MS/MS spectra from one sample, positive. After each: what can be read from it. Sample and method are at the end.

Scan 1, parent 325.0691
61.029 8 C2H5O2+
69.034 18 C4H5O+
70.066 5
73.029 8 C3H5O2+
81.034 6 C5H5O+
84.081 4
85.029 100 C4H5O2+
86.032 4
87.045 6 C4H7O2+
91.040 9 C3H7O3+
97.029 16 C5H5O2+
99.045 4 C5H7O2+
109.029 7 C6H5O2+
127.040 39 C6H7O3+ loss of C7H11KO4
129.091 13 C7H13O2+ loss of C6H5KO5
145.050 43 C6H9O4+ loss of C7H9KO3
146.053 3
163.061 52 C6H11O5+ loss of C7H7KO2
164.070 5
194.104 5
307.129 5
325.070 14 C13H18KO7+ precursor
Result: Best ion formula, uncertain: C13H18KO7+. This ion alone may not settle the call. Estimated probability 0.68. RT = 2.5 min

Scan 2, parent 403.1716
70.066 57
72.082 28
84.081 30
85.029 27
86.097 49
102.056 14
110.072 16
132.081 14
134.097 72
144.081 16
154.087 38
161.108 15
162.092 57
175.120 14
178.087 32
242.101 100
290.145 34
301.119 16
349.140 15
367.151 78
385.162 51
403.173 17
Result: Neutral losses: H2O to 385.162, 2 H2O to 367.151, 3 H2O to 349.140. Formula candidates: C17H27N2O9+ 0.79. Top candidate: [M+H]+ of C17H26N2O9. Assuming C17H27N2O9+: fragments: 385.162 C17H25N2O8+, 367.151 C17H23N2O7+, 301.119 C16H17N2O4+, 178.087 C10H12NO2+, 162.092 C10H12NO+, 161.108 C10H13N2+, 154.087 C8H12NO2+, 144.081 C10H10N+, 134.097 C9H12N+, 132.081 C9H10N+, 102.056 C4H8NO2+, 86.097 C5H12N+, 85.029 C4H5O2+, 84.081 C5H10N+, 72.082 C4H10N+, 70.066 C4H8N+. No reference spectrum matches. RT = 2.6 min

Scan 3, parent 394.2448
60.056 6
69.034 7 C4H5O+
70.066 13 C4H8N+
74.061 4 C3H8NO+
84.081 7 C5H10N+
85.029 3
86.097 29 C5H12N+
107.050 24 C7H7O+
112.087 3
116.071 7 C5H10NO2+
120.081 3
127.051 9 C5H7N2O2+
137.060 11 C8H9O2+
156.114 6 C7H14N3O+
158.093 8 C6H12N3O2+
175.119 30 C6H15N4O2+
179.071 5 C10H11O3+
197.082 7 C10H13O4+ loss of C9H19N5
233.151 4 C10H21N2O4+ loss of C9H11N3
271.176 5
288.204 100 C12H26N5O3+ loss of C7H6O
289.206 16
Result: Best ion formula, uncertain: C19H32N5O4+. Estimated probability 0.52. RT = 2.5 min

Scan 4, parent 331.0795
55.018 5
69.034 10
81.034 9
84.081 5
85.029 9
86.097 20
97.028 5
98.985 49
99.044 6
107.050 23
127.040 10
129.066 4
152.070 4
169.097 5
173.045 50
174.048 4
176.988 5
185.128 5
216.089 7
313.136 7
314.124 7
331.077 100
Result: Fragments with one fitting formula: 127.040 C6H7O3+, 107.050 C7H7O+, 97.028 C5H5O2+, 86.097 C5H12N+, 85.029 C4H5O2+, 84.081 C5H10N+, 81.034 C5H5O+, 69.034 C4H5O+, 55.018 C3H3O+. Possible markers: 86.097 (leucine or isoleucine immonium). No confident formula. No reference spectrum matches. RT = 2.6 min

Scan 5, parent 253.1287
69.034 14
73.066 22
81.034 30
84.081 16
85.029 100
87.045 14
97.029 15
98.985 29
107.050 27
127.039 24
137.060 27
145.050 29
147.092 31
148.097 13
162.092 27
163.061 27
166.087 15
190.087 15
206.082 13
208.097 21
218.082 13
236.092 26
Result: Neutral losses: C6H12O6 to 73.066. Fragments with one fitting formula: 87.045 C4H7O2+, 84.081 C5H10N+, 73.066 C4H9O+. Possible markers: 84.081 (lysine or pipecolate immonium). No confident formula. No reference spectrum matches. RT = 2.6 min

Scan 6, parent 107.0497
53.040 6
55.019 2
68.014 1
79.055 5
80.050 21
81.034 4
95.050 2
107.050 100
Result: The ion is C7H7O+. RT = 2.6 min

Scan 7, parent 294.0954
69.034 10 C4H5O+
81.034 17 C5H5O+
84.082 51 C5H10N+
85.029 25 C4H5O2+
86.032 8
86.097 19 C5H12N+
97.029 11 C5H5O2+ loss of C7H12NNaO4
107.050 21 C7H7O+ loss of C5H10NNaO5
113.060 12 C6H9O2+ loss of C6H8NNaO4
120.081 12 C8H10N+ loss of C4H7NaO6
121.066 13 C8H9O+ loss of C4H8NNaO5
127.039 8 C6H7O3+ loss of C6H10NNaO3
129.103 11
131.071 23 C6H11O3+ loss of C6H6NNaO3
132.074 21
145.074 9
188.092 7 C8H14NO4+ loss of C4H3NaO2
248.128 11
258.134 9
276.147 26
277.118 13
294.096 100 C12H17NNaO6+ precursor
Result: Best ion formula, uncertain: C12H17NNaO6+. This ion alone may not settle the call. Estimated probability 0.75. RT = 2.5 min

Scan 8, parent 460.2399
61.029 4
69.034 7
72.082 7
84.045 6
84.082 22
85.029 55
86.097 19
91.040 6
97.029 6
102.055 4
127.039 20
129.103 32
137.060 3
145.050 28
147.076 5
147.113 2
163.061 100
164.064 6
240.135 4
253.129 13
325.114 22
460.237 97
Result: Fragments with one fitting formula: 145.050 C6H9O4+, 129.103 C6H13N2O+, 127.039 C6H7O3+, 97.029 C5H5O2+, 91.040 C3H7O3+, 86.097 C5H12N+, 85.029 C4H5O2+, 84.082 C5H10N+, 84.045 C4H6NO+, 72.082 C4H10N+. Possible markers: 86.097 (leucine or isoleucine immonium), 84.082 (lysine or pipecolate immonium). No confident formula. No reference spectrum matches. RT = 2.5 min

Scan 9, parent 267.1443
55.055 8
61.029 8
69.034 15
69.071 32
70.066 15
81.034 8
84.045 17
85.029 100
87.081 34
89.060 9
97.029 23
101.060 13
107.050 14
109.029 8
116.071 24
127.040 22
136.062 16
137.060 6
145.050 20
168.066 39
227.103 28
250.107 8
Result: Neutral losses: C6H12O6 to 87.081. Fragments with one fitting formula: 168.066 C8H10NO3+, 116.071 C5H10NO2+, 101.060 C5H9O2+, 89.060 C4H9O2+, 87.081 C5H11O+, 84.045 C4H6NO+, 70.066 C4H8N+, 69.071 C5H9+. Possible markers: 84.045 (glutamate or glutamine fragment), 70.066 (proline immonium). No confident formula. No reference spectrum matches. RT = 2.5 min

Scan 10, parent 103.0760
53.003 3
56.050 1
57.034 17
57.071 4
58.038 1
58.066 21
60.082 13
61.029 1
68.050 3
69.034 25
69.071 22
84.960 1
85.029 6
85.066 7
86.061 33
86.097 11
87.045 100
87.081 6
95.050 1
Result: Neutral losses: C2H6O to 57.034. Fragments with one fitting formula: 87.081 C5H11O+, 87.045 C4H7O2+, 85.066 C5H9O+, 69.071 C5H9+. No confident formula. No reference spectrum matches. RT = 2.5 min

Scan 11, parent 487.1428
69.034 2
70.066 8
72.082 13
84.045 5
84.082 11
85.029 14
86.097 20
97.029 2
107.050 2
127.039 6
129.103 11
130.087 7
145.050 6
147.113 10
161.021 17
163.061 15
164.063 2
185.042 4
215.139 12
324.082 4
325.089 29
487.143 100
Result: Fragments with one fitting formula: 145.050 C6H9O4+, 130.087 C6H12NO2+, 129.103 C6H13N2O+, 127.039 C6H7O3+, 107.050 C7H7O+, 97.029 C5H5O2+, 86.097 C5H12N+, 85.029 C4H5O2+, 84.082 C5H10N+, 84.045 C4H6NO+, 72.082 C4H10N+, 70.066 C4H8N+, 69.034 C4H5O+. Possible markers: 86.097 (leucine or isoleucine immonium), 84.082 (lysine or pipecolate immonium), 84.045 (glutamate or glutamine fragment). No confident formula. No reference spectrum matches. RT = 2.5 min

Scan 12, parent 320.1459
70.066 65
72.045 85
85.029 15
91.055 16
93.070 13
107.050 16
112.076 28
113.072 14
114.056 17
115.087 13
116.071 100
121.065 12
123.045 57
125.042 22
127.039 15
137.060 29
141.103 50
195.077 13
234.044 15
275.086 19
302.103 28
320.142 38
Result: Fragments with one fitting formula: 141.103 C7H13N2O+, 127.039 C6H7O3+, 123.045 C7H7O2+, 121.065 C8H9O+, 116.071 C5H10NO2+, 115.087 C5H11N2O+, 114.056 C5H8NO2+, 113.072 C5H9N2O+, 112.076 C6H10NO+, 107.050 C7H7O+, 93.070 C7H9+, 91.055 C7H7+, 85.029 C4H5O2+, 72.045 C3H6NO+. Possible markers: 91.055 (benzyl or tropylium). No confident formula. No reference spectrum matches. RT = 2.5 min

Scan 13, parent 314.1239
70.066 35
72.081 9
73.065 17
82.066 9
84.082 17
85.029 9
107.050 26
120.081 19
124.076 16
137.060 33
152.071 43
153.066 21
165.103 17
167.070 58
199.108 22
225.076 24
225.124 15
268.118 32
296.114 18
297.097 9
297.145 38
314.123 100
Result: Neutral losses: NH3 to 297.097, H2O to 296.114, C6H10O5 to 152.071. Fragments with one fitting formula: 152.071 C8H10NO2+, 124.076 C7H10NO+, 120.081 C8H10N+, 107.050 C7H7O+, 85.029 C4H5O2+, 84.082 C5H10N+, 82.066 C5H8N+, 73.065 C4H9O+, 72.081 C4H10N+, 70.066 C4H8N+. Possible markers: 120.081 (phenylalanine immonium), 84.082 (lysine or pipecolate immonium), 70.066 (proline immonium). No confident formula. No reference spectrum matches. RT = 2.5 min

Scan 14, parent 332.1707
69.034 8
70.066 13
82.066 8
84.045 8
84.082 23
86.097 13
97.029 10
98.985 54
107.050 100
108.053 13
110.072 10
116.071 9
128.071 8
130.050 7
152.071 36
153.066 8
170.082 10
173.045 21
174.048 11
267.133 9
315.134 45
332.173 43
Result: Fragments with one fitting formula: 173.045 C7H9O5+, 170.082 C8H12NO3+, 130.050 C5H8NO3+, 110.072 C5H8N3+, 107.050 C7H7O+, 97.029 C5H5O2+, 86.097 C5H12N+, 84.082 C5H10N+, 84.045 C4H6NO+, 82.066 C5H8N+, 70.066 C4H8N+, 69.034 C4H5O+. Possible markers: 84.082 (lysine or pipecolate immonium). No confident formula. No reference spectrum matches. RT = 2.5 min

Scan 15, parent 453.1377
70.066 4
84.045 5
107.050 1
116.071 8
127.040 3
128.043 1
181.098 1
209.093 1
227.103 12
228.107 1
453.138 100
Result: Fragments with one fitting formula: 127.040 C6H7O3+, 116.071 C5H10NO2+, 107.050 C7H7O+, 84.045 C4H6NO+, 70.066 C4H8N+. Possible markers: 84.045 (glutamate or glutamine fragment), 70.066 (proline immonium). No confident formula. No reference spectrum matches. RT = 2.5 min

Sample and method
Source: Cyrtopodium glutiniferum
MS platform: Q Exactive Plus
Preparation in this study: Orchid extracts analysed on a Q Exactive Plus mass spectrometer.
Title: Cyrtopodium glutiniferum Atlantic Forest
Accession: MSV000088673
